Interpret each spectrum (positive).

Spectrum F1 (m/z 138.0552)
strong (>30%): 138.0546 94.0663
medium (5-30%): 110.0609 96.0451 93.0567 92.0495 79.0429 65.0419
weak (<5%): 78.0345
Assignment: Tentative composition C7H8NO2+. This spectrum alone may not be enough to confirm it. RT 0.3 min.
Fragment ions: 78.0345 C5H4N+; 92.0495 C6H6N+; 93.0567 C6H7N+•; 96.0451 C5H6NO+; 110.0609 C6H8NO+; 138.0546 C7H8NO2+ precursor

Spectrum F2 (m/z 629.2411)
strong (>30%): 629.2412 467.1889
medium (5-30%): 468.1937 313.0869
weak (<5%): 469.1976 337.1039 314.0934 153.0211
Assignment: C27H42NaO15+; most likely C27H42O15 as [M+Na]+. No structure assigned. RT 0.8 min.
Fragment ions: 313.0869 C21H13O3+; 467.1889 C21H32NaO10+; 629.2412 C27H42NaO15+ precursor

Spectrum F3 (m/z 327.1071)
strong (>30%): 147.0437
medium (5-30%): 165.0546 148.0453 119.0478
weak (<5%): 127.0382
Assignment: Likely Coumaroyl Hexoside, O=C(C=Cc1ccc(O)cc1)OC1OC(CO)C(O)C(O)C1O or a close isomer (C15H18O8, [M+H]+). Class: Cinnamic acids and derivatives. RT 1.2 min.
Fragment ions: 147.0437 C9H7O2+; 165.0546 C9H9O3+
Structure candidates for C15H18O8 [M+H]+, most likely first: 33% Coumaroyl Hexoside, O=C(C=Cc1ccc(O)cc1)OC1OC(CO)C(O)C(O)C1O; 7% O=C(O)C=Cc1ccc(OC2OC(CO)C(O)C(O)C2O)cc1; 4% O=C(C=Cc1ccccc1O)OC1OC(CO)C(O)C(O)C1O; 3% O=C(C=Cc1ccc(O)cc1)OCC1OC(O)C(O)C(O)C1O; 3% O=c1ccc2c(o1)CC(OC1OC(CO)C(O)C(O)C1O)C=C2; 50% none of these

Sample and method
Source given for the study: food metagenome
Instrument: maXis
Sample metadata: material: Mango_raw
Study: Qemistree Food data set with inputs
Keywords: food, metabolome, Global FoodOmics
